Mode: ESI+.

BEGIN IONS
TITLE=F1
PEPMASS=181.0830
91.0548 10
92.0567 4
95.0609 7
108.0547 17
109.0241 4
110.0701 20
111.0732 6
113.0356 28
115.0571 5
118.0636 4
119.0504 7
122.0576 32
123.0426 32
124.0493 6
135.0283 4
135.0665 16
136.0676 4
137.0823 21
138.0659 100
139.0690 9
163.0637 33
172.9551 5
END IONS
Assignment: Low-mass fragments fit 138.0659 C6H8N3O+. Formula: undetermined. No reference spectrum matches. Retention time: 0.7 min.

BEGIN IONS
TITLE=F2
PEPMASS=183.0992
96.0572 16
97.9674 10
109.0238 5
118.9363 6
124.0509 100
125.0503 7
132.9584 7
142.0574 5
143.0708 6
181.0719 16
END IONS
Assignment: Formula: undetermined. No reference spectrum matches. Retention time: 0.8 min.

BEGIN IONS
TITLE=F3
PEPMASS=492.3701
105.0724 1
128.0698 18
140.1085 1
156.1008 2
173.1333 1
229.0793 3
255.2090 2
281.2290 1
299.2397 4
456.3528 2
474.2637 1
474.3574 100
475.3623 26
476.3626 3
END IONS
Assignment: Mass differences fit H2O to 474.3574. Tentative composition C29H50NO5+. This ion alone may not settle the call. Retention time: 3.0 min.

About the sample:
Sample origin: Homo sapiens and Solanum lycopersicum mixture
Acquired on: maXis
Run details: extract: 70/30 methanol/water, SPE Oasis HLB; serum percent: 75; material: mixture of human serum (NIST SRM 1950), human fecal extracts and tomato seedling extract
Study: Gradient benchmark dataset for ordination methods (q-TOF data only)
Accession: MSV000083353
